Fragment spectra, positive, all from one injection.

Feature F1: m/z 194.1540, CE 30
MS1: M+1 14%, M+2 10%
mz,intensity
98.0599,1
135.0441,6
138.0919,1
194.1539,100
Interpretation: Ion formula probably C12H20NO+. It comes off at 1.9 min.

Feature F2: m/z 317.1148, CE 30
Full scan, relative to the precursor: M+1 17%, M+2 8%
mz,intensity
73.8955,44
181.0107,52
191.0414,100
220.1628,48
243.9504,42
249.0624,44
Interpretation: Ion formula C16H22KO4+; adduct and structure open. Another ion of the same compound would help confirm this. Some main peaks are unassigned, so the spectrum may be mixed. It comes off at 0.4 min.

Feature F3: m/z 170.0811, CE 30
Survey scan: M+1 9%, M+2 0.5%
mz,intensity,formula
97.1012,1,
107.0854,1,
124.0758,1,
125.0960,1,
134.0600,14,C8H8NO+
152.0705,100,C8H10NO2+
170.0812,32,C8H12NO3+ (precursor)
Interpretation: Likely pyridoxine, Cc1ncc(CO)c(CO)c1O (C8H11NO3, [M+H]+). Likely class: Pyridines and derivatives. Confidence 0.79. It comes off at 0.4 min.
Structure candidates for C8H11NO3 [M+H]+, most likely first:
  pyridoxine, Cc1ncc(CO)c(CO)c1O, p=79%
  something else, p=21%

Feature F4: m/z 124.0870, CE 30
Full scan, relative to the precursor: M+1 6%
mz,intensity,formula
83.0605,10,C4H7N2+
106.6387,1,
124.0869,100,C6H10N3+ (precursor)
Interpretation: Ion formula C6H10N3+; adduct and structure open. A better scan would help confirm this. Confidence 0.98. It comes off at 0.4 min.

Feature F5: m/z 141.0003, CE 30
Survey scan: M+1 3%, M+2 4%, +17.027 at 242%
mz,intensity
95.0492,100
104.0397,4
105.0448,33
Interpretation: Ion formula C6H5O2S+; adduct and structure open. A better scan would help confirm this. Some main peaks are unassigned, so the spectrum may be mixed. It comes off at 0.2 min.

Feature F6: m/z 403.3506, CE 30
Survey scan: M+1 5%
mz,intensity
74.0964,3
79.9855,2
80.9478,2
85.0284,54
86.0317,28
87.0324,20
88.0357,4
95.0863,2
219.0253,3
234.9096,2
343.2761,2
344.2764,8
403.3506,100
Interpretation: Losses from the precursor: C3H9N to 344.2764. Low-mass fragments fit 85.0284 C4H5O2+, 74.0964 C4H12N+. No confident formula. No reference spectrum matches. It comes off at 1.5 min.

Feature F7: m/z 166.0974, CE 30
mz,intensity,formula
120.0808,4,
124.0869,100,C6H10N3+
125.0707,8,C6H9N2O+
130.8378,1,
166.0977,46,C8H12N3O+ (precursor)
Interpretation: C8H12N3O+; most likely C8H11N3O as [M+H]+. No structure assigned. Confidence 0.85. It comes off at 0.6 min.

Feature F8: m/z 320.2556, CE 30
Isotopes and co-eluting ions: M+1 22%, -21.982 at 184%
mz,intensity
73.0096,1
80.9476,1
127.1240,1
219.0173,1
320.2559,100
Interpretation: Ion formula C18H35NNaO2+; adduct and structure open. Another ion of the same compound would help confirm this. It comes off at 1.3 min.

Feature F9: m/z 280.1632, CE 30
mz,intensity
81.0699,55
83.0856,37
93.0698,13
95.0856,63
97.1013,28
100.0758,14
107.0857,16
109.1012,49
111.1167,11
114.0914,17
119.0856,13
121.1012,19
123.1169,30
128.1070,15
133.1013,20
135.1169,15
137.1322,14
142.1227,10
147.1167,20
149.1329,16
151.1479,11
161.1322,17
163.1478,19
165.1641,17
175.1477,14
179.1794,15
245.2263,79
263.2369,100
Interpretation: Ion formula probably C16H23O4+. What was isolated is the M+1 isotope of that ion. Confidence 0.77. The spectrum may be mixed. It comes off at 1.9 min.

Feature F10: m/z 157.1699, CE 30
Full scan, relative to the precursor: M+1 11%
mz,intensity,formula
84.0809,3,
112.0951,1,
140.1434,72,C9H18N+
157.1699,100,C9H21N2+ (precursor)
Interpretation: C9H21N2+; most likely C9H20N2 as [M+H]+. No structure assigned. Confidence 0.89. It comes off at 0.4 min.

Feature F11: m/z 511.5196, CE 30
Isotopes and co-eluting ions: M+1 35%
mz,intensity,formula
88.0756,2,
102.0915,1,
256.2633,100,C16H34NO+
Interpretation: Ion formula C32H67N2O2+; adduct and structure open. Likely class: Fatty Acyls. Confidence 1.00. It comes off at 2.3 min.

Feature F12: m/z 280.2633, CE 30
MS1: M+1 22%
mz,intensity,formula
81.0699,60,C6H9+
83.0855,35,C6H11+
93.0697,13,C7H9+
95.0855,71,C7H11+
97.1011,28,C7H13+
100.0760,14,C5H10NO+
105.0698,11,C8H9+
107.0855,14,C8H11+
109.1011,51,C8H13+
114.0917,13,C6H12NO+
119.0855,13,C9H11+
121.1011,20,C9H13+
123.1169,29,C9H15+
133.1013,22,C10H13+
135.1169,15,C10H15+
137.1327,14,C10H17+
147.1166,16,C11H15+
149.0233,100,
149.1322,13,C11H17+
150.0267,94,
151.1479,10,C11H19+
161.1324,18,
163.1481,12,C12H19+
165.1635,11,C12H21+
179.1795,13,C13H23+
245.2261,67,C18H29+
263.2368,72,C18H31O+
280.2633,74,C18H34NO+ (precursor)
Interpretation: Ion formula C18H34NO+; adduct and structure open. Likely class: Fatty Acyls. Confidence 0.97. It comes off at 1.0 min.

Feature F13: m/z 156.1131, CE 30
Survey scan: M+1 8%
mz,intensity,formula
84.0808,13,C5H10N+
111.0917,100,C6H11N2+
112.0759,5,C6H10NO+
156.1132,17,C7H14N3O+ (precursor)
Interpretation: C7H14N3O+; most likely C7H13N3O as [M+H]+. No structure assigned. Likely class: Carboxylic acids and derivatives. Confidence 0.71. It comes off at 1.8 min.

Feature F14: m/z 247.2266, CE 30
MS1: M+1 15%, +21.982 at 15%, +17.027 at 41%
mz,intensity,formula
71.0856,40,C5H11+
85.1012,42,C6H13+
89.0598,100,
107.0703,75,C4H11O3+
124.0869,15,
219.0156,4,
Interpretation: [M+H]+ of C14H30O3; a weak lead is 2-(2-decoxyethoxy)ethanol, CCCCCCCCCCOCCOCCO or something close to it. Likely class: Organooxygen compounds. Confidence 0.61. It comes off at 1.2 min.
Structure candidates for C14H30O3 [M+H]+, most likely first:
  2-(2-decoxyethoxy)ethanol, CCCCCCCCCCOCCOCCO, p=61%
  2-[2-(8-methylnonoxy)ethoxy]ethanol, CC(C)CCCCCCCOCCOCCO, p=5%
  something else, p=34%

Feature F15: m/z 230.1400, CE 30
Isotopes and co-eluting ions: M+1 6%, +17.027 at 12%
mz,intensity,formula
82.0650,1,C5H8N+
124.0868,5,C6H10N3+
148.0867,1,C8H10N3+
189.1151,1,
218.9974,2,
230.1400,100,C12H16N5+ (precursor)
Interpretation: Ion formula probably C12H16N5+. This spectrum alone may not be enough to confirm it. Confidence 0.83. It comes off at 1.8 min.

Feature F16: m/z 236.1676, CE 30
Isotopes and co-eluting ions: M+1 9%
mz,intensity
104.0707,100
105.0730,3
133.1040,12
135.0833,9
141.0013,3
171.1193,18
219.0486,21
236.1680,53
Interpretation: Low-mass fragments fit 104.0707 C4H10NO2+. Candidate ion formulas, none certain: C11H26NO2S+ (64% of fragment height). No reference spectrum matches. It comes off at 0.4 min.

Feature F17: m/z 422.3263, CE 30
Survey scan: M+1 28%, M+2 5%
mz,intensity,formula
79.0543,2,
80.9479,1,
81.0700,13,C6H9+
83.0854,6,C6H11+
85.0284,87,C4H5O2+
93.0699,4,C7H9+
95.0855,11,C7H11+
100.1121,32,C6H14N+
107.0851,3,
109.1012,5,C8H13+
121.1010,3,
123.1168,3,
135.1166,5,C10H15+
144.1018,5,C7H14NO2+
145.1002,1,
163.1119,1,
163.1477,1,
177.1272,1,
180.1733,1,
197.2011,10,
198.1850,9,C12H24NO+
241.1906,4,
242.1727,1,
280.2619,3,
297.2899,88,
323.2690,38,
363.2502,1,
422.3246,100,C25H44NO4+ (precursor)
Interpretation: Ion formula C25H44NO4+; adduct and structure open. Likely class: Fatty Acyls. Confidence 0.99. It comes off at 1.0 min.

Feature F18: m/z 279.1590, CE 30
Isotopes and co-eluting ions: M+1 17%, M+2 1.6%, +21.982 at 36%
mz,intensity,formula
80.9479,3,
149.0233,100,C8H5O3+
167.0335,1,
205.0862,2,
Interpretation: C16H23O4+; most likely C16H22O4 as [M+H]+. No structure assigned. Likely class: Benzene and substituted derivatives. Confidence 0.77. It comes off at 1.8 min.
Structure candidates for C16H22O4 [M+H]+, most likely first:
  Dibutyl phthalate, CCCCOC(=O)c1ccccc1C(=O)OCCCC, p=38%
  something else, p=62%

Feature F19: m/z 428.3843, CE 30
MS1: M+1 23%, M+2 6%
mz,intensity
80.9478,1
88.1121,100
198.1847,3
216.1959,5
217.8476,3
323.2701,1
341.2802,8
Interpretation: Candidate ion formulas, none certain: C24H50N3O3+ (81% of fragment height). If right, neutral C24H49N3O3, [M+H]+. Assuming C24H50N3O3+: assigned ions: 341.2802 C19H37N2O3+, 216.1959 C12H26NO2+, 88.1121 C5H14N+. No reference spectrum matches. It comes off at 0.7 min.

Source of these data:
Organism: Homo sapiens
Mass spectrometer: Thermo Q Exactive HF hybrid Orbitrap
Method: reversed phase C18, positive mode
Time: 12 days
Genotype: wild type
Mass range: lowmz
Material: iPSC-derived cardiomyocytes
Treatment: fatty acid supplementation
Study: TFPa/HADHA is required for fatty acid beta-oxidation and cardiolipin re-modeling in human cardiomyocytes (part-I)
